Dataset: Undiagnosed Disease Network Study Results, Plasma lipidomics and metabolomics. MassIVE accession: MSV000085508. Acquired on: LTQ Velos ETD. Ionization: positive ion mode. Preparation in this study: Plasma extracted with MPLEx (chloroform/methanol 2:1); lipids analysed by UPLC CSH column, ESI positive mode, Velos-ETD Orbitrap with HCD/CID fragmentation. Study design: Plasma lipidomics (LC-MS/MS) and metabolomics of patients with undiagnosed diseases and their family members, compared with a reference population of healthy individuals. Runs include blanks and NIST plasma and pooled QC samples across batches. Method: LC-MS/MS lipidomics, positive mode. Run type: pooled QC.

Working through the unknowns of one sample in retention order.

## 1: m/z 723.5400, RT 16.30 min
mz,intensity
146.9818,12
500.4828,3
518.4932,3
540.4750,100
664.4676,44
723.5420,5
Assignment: Tentatively the lipid SM 34:2;O2 (C39H77N2O6P, [M+Na]+). Estimated probability 0.55.
Annotated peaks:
- 146.9818 C2H5NaO4P+
- 664.4676 C36H68NNaO6P+ (loss of C3H9N)
- 723.5420 C39H77N2NaO6P+ (precursor)

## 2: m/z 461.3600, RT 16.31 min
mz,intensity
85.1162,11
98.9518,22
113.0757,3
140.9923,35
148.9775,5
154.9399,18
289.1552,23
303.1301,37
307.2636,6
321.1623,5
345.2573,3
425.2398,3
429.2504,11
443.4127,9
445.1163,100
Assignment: Ion formula probably C29H49O4+. A better scan would help confirm this. Much of the strong signal is not assigned to this ion.

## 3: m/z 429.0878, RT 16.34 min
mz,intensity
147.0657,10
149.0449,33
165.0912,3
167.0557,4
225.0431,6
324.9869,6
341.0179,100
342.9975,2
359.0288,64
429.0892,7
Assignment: Likely siloxane background ion. Estimated probability 0.95.

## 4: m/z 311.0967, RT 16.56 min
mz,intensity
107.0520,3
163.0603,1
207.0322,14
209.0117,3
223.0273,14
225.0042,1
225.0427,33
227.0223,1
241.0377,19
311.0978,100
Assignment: Likely siloxane background ion. Estimated probability 0.95.

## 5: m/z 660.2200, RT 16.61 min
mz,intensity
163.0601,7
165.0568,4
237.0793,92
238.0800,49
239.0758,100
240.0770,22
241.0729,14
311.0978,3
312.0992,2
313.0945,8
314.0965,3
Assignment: By mass alone: 163.0601 C6H11O5+. Ranked ion formulas (unconfirmed): C31H38N3O11S+ (88% of fragment height). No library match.

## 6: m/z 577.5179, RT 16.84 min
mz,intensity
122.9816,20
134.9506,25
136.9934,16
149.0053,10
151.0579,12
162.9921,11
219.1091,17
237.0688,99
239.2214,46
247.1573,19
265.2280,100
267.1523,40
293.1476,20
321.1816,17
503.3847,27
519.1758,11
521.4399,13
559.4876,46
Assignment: Ion formula C37H69O4+; adduct and structure open. A better scan would help confirm this.

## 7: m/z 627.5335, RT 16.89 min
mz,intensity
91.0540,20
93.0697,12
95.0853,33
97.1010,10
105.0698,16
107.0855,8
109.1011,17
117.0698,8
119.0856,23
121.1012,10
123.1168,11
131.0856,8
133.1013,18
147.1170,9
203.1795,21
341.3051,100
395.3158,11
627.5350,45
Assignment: Ion formula probably C41H71O4+.
Annotated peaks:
- 91.0540 C7H7+
- 93.0697 C7H9+
- 95.0853 C7H11+
- 97.1010 C7H13+
- 105.0698 C8H9+
- 107.0855 C8H11+
- 109.1011 C8H13+
- 117.0698 C9H9+
- 119.0856 C9H11+
- 121.1012 C9H13+
- 123.1168 C9H15+
- 131.0856 C10H11+
- 133.1013 C10H13+
- 147.1170 C11H15+
- 203.1795 C15H23+
- 341.3051 C21H41O3+
- 395.3158 C24H43O4+
- 627.5350 C41H71O4+ (precursor)

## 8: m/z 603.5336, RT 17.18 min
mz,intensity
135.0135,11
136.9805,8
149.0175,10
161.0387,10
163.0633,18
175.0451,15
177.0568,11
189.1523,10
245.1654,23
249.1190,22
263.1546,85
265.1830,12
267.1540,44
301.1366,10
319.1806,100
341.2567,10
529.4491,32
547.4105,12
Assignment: Ion formula C39H71O4+; adduct and structure open. A better scan would help confirm this. Much of the strong signal is not assigned to this ion.

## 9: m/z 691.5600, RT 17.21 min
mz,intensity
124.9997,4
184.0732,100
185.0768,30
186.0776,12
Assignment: Likely inorganic or metal-containing ion. A better scan would help confirm this. Estimated probability 0.59.

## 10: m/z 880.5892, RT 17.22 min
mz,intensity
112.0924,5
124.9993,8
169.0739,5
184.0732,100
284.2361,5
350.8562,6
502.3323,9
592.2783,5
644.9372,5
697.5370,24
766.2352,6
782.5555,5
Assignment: Ion formula probably C45H87NO13P+. Estimated probability 0.56.
Annotated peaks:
- 124.9993 C2H6O4P+
- 184.0732 C5H15NO4P+
- 284.2361 C20H30N+
- 782.5555 C40H81NO11P+ (loss of C5H6O2)

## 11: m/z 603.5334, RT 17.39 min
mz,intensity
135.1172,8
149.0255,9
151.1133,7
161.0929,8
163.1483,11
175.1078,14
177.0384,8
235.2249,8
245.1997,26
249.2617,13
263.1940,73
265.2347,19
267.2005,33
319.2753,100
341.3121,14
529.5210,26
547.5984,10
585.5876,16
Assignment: Ion formula probably C39H71O4+. Much of the strong signal is not assigned to this ion.

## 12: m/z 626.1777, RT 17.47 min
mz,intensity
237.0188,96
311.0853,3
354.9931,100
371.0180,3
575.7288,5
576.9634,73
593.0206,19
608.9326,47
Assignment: Likely siloxane background ion. A better scan would help confirm this. Estimated probability 0.93.

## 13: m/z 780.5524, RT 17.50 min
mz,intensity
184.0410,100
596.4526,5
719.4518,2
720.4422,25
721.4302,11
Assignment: Ion formula C44H79NO8P+; adduct and structure open. A better scan would help confirm this.

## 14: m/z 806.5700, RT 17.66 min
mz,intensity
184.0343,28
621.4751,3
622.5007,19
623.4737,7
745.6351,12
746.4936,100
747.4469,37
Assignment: Ion formula probably C46H81NO8P+. A better scan would help confirm this.

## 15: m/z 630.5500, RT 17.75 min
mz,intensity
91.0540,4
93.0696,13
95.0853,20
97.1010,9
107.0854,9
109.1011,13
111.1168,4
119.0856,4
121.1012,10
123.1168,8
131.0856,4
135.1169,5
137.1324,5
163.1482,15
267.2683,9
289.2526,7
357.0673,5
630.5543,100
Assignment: By mass alone: 163.1482 C12H19+, 137.1324 C10H17+, 135.1169 C10H15+, 131.0856 C10H11+, 123.1168 C9H15+, 121.1012 C9H13+, 119.0856 C9H11+, 111.1168 C8H15+, 109.1011 C8H13+, 107.0854 C8H11+, 97.1010 C7H13+, 95.0853 C7H11+, 93.0696 C7H9+, 91.0540 C7H7+. Commonly read as 91.0540 (benzyl or tropylium), though other structures fit. No confident formula. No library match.

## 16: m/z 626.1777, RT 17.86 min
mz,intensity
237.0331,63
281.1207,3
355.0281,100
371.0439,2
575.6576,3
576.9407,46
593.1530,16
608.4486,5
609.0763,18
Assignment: Likely siloxane background ion. A better scan would help confirm this. Estimated probability 0.93.

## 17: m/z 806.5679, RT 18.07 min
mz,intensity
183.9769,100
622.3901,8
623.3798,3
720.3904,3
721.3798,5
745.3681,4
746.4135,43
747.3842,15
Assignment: Ion formula C46H81NO8P+; adduct and structure open. Likely class: Glycerophospholipids. A better scan would help confirm this. Estimated probability 0.98.

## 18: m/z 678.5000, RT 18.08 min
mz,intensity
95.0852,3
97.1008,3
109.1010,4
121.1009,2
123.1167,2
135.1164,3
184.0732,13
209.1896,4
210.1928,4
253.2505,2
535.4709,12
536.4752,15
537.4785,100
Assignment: Ion formula probably C44H69ClNO2+. A better scan would help confirm this.

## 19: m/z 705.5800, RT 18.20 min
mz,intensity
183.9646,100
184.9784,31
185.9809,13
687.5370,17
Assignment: Ion formula probably C40H82O7P+. A better scan would help confirm this.

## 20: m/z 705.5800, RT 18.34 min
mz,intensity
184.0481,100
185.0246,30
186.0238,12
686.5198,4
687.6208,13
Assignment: Ion formula probably C40H82O7P+. A better scan would help confirm this.

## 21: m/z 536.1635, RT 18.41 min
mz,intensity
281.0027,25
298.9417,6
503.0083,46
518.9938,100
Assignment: Likely siloxane background ion. A better scan would help confirm this. Estimated probability 0.93.

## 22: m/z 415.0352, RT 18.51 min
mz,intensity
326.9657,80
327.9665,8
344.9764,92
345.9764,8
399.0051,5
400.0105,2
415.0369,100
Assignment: Likely inorganic or metal-containing ion. Estimated probability 0.80.

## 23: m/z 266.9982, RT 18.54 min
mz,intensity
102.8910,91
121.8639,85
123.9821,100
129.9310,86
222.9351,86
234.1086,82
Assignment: Likely inorganic or metal-containing ion. Estimated probability 0.65.

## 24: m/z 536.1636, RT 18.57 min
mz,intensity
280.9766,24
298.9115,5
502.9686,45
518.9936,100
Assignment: Likely siloxane background ion. A better scan would help confirm this. Estimated probability 0.93.

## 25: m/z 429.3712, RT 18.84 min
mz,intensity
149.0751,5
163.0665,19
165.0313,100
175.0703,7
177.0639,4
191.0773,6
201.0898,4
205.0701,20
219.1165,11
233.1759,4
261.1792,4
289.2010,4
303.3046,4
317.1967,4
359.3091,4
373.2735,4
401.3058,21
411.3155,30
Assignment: Ion formula C29H49O2+; adduct and structure open. A better scan would help confirm this. Much of the strong signal is not assigned to this ion.
